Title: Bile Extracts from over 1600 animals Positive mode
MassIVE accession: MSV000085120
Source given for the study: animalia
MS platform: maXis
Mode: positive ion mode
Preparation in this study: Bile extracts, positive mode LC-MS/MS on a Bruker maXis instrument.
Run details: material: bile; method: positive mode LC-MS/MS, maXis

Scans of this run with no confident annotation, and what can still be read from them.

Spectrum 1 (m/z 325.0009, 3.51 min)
155.045 24
173.062 13
175.036 12
183.044 50 C12H7O2+
187.038 15 C11H7O3+
199.042 19
201.054 15 C12H9O3+
244.040 12
245.044 100 C13H9O5+
246.045 20
ID: Tentative composition C13H9O8S+. This scan alone may not settle the call.

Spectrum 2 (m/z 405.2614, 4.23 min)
157.103 27
197.132 26 C15H17+
199.148 24 C15H19+
209.136 27 C9H21O5+
227.147 33
241.158 24 C17H21O+
243.136 28 C16H19O2+
333.217 46
351.231 100 C24H31O2+
369.239 66 C24H33O3+
ID: C24H37O5+; most likely C24H36O5 as [M+H]+. No structure assigned. Class: Steroids and steroid derivatives.
Chance of each structure for C24H36O5 [M+H]+: 3alpha,12alpha-Dihydroxy-6-oxo-5beta-chol-7-en-24-oic Acid, CC(CCC(=O)O)C1CCC2C3=CC(=O)C4CC(O)CCC4(C)C3CC(O)C21C 5%; 7beta-hydroxy-3,12-dioxo-5beta-cholan-24-oate, CC(CCC(=O)O)C1CCC2C3C(O)CC4CC(=O)CCC4(C)C3CC(=O)C12C 4%; CC(CCC(=O)O)C1CC(=O)C2=C3CCC4CC(O)CCC4(C)C3CC(O)C21C 4%; something else 87%

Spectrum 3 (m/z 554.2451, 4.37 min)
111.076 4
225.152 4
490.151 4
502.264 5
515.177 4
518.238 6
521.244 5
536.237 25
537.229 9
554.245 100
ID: Tentative composition C29H36N3O8+. This scan alone may not settle the call.

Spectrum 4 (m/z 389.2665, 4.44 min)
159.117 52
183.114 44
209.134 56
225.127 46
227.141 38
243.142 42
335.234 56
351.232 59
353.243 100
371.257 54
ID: Composition C24H37O4+; not identified further.

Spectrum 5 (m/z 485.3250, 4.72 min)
159.118 49 C12H15+
173.133 42 C13H17+
175.144 41
177.163 44 C13H21+
187.146 100 C14H19+
189.165 46
201.162 48 C15H21+
205.160 90 C14H21O+
233.155 49 C15H21O2+
393.314 51 C28H41O+
ID: C30H45O5+; most likely C30H44O5 as [M+H]+. No structure assigned.

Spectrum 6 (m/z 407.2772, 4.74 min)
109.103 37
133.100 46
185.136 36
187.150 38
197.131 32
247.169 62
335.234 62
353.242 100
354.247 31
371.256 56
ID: Composition C24H39O5+; not identified further. Some main peaks are unassigned, so the spectrum may be mixed.

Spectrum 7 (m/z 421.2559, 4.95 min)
209.134 25 C16H17+
211.145 20
303.209 46 C23H27+
321.220 92 C23H29O+
322.223 21
339.231 100 C23H31O2+
349.214 33 C24H29O2+
357.238 20
367.224 55 C24H31O3+
385.233 46 C24H33O4+
ID: Tentative composition C24H37O6+. This scan alone may not settle the call.

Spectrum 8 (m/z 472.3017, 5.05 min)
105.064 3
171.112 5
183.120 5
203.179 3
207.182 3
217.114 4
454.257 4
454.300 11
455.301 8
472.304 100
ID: Composition C26H43NNaO5+; not identified further. This scan alone may not settle the call.

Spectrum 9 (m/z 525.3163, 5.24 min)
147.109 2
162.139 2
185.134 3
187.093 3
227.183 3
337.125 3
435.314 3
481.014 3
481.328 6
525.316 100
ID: Composition C30H46NaO6+; not identified further. Another ion of the same compound would help confirm this.

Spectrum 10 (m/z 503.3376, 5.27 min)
133.104 27
147.117 26 C11H15+
161.133 35 C12H17+
187.147 95 C14H19+
189.163 89 C14H21+
205.133 37
205.159 100 C14H21O+
233.152 51 C15H21O2+
393.312 76 C28H41O+
394.317 38
ID: Tentative composition C30H47O6+. This scan alone may not settle the call.

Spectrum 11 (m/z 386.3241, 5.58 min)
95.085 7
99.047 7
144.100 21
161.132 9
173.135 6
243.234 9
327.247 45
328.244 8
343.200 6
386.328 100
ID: Tentative composition C22H44NO4+.

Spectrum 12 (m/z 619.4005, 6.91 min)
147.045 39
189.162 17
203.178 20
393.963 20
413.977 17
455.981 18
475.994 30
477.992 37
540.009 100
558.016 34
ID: Tentative composition C39H55O6+. Some main peaks are unassigned, so the spectrum may be mixed.

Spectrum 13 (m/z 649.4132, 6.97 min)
175.151 10
177.054 100 C10H9O3+
177.164 15 C13H21+
189.168 14
191.179 11 C14H23+
195.063 21 C10H11O4+
201.156 10
203.174 23
215.180 10 C16H23+
409.348 10 C29H45O+
ID: [M+H]+ of C40H56O7; a weak lead is Eucalyptolic acid, COc1cc(C=CC(=O)OC2C(O)CC3(C)C(CCC4(C)C3CC=C3C5CC(C)(C)CCC5(C(=O)O)CCC34C)C2(C)C)ccc1O or something close to it. This scan alone may not settle the call.

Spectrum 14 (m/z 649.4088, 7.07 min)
145.027 10 C9H5O2+
177.054 100 C10H9O3+
177.167 10
178.059 10
189.165 18 C14H21+
195.064 26 C10H11O4+
201.168 8
203.182 17
261.179 8
438.344 7
ID: [M+H]+ of C40H56O7; a weak lead is Eucalyptolic acid, COc1cc(C=CC(=O)OC2C(O)CC3(C)C(CCC4(C)C3CC=C3C5CC(C)(C)CCC5(C(=O)O)CCC34C)C2(C)C)ccc1O or something close to it.

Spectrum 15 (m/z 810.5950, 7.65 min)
135.001 5
146.983 16 C4H4O4P+
184.071 100 C5H15NO4P+
185.080 11 C9H13O4+
207.999 9 C5H7NO6P+
627.547 7
628.530 6 C40H70NO4+
751.482 5
751.540 6
810.601 5 C46H85NO8P+ (precursor)
ID: C46H85NO8P+; most likely C46H84NO8P as [M+H]+. No structure assigned.

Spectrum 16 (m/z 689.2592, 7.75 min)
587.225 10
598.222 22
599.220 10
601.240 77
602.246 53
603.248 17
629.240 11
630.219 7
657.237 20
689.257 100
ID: Mass differences fit CH4O to 657.237, C2H4O2 to 629.240. Tentative formulas, best first: C26H45N2O19+ (91% of fragment height).

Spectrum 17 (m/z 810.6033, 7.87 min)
135.001 7
146.981 32
184.072 100 C5H15NO4P+
185.084 6
207.996 14
605.548 12 C39H73O4+
627.535 11 C41H71O4+
750.592 5
751.537 6
810.593 10 C46H85NO8P+ (precursor)
ID: C46H85NO8P+; most likely C46H84NO8P as [M+H]+. No structure assigned. This scan alone may not settle the call.

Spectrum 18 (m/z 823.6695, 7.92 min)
146.986 50
184.073 100
186.082 11
640.504 11
640.596 74
641.601 35
764.476 13
764.595 76 C43H84NNaO6P+
765.587 43 C42H83N2NaO6P+
823.675 37 C46H93N2NaO6P+ (precursor)
ID: Tentative composition C46H93N2NaO6P+.

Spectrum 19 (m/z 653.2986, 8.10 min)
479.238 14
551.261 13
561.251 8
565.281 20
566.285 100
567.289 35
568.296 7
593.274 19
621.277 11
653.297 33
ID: C37H41N4O7+; most likely C37H40N4O7 as [M+H]+. No structure assigned.

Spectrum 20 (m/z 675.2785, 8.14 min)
565.284 17 C34H37N4O4+
584.238 28
585.242 13
587.263 100
588.267 48
589.274 13 C34H38N4NaO4+
615.255 13 C35H36N4NaO5+
643.250 29 C36H36N4NaO6+
644.257 11
675.280 54 C37H40N4NaO7+ (precursor)
ID: C37H40N4NaO7+; most likely C37H40N4O7 as [M+Na]+. No structure assigned. Another ion of the same compound would help confirm this.

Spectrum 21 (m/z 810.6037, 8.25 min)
146.981 37
184.073 100 C5H15NO4P+
200.954 15
207.996 15
404.909 6
421.240 7
605.555 6 C39H73O4+
627.525 11
628.529 6 C40H70NO4+
810.600 8 C46H85NO8P+ (precursor)
ID: Likely the lipid PC 38:4 (C46H84NO8P, [M+H]+).

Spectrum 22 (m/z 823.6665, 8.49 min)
146.983 33
184.073 100
216.925 12
226.948 10
640.597 78
641.606 49
764.593 63 C43H84NNaO6P+
765.600 46
766.599 21
823.669 31 C46H93N2NaO6P+ (precursor)
ID: Tentative composition C46H93N2NaO6P+.

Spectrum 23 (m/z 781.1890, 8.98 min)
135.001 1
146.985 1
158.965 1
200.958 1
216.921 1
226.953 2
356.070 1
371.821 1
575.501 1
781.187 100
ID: Likely siloxane background ion. This scan alone may not settle the call.

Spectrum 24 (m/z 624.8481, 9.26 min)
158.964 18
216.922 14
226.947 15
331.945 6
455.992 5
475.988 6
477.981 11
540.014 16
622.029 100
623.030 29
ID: Likely inorganic or metal-containing ion. This scan alone may not settle the call.

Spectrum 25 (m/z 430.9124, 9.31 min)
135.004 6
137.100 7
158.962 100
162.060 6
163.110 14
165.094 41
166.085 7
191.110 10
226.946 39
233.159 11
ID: Likely inorganic or metal-containing ion. This scan alone may not settle the call.

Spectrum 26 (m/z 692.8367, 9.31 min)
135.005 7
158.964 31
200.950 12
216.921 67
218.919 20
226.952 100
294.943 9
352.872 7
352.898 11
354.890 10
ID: Likely inorganic or metal-containing ion.

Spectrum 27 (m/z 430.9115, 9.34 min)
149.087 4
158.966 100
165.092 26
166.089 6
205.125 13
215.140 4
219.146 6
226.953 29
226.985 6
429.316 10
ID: Likely inorganic or metal-containing ion.

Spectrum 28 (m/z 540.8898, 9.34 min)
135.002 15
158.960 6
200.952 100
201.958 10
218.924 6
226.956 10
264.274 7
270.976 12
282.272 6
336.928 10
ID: Likely inorganic or metal-containing ion.

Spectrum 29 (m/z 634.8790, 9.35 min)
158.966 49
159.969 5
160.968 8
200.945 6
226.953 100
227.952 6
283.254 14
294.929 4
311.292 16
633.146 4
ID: Likely inorganic or metal-containing ion.

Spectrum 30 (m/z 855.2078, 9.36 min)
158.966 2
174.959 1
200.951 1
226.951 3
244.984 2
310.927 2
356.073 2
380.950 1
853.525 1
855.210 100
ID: Tentative composition C42H40NaO18+. This scan alone may not settle the call.

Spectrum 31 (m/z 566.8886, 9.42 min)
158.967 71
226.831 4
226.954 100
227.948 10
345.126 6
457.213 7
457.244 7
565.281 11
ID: Likely inorganic or metal-containing ion.

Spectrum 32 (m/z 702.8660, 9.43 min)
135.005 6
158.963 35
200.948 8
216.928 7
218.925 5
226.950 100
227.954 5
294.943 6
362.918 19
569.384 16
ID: Reads as salt cluster ion (C10O10F15Na6+).

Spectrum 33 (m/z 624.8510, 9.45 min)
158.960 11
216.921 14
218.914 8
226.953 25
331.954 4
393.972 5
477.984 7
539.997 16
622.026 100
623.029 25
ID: Likely inorganic or metal-containing ion. This scan alone may not settle the call.

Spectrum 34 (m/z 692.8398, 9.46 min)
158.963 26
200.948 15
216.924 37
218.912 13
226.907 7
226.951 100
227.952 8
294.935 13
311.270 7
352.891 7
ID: Likely inorganic or metal-containing ion.
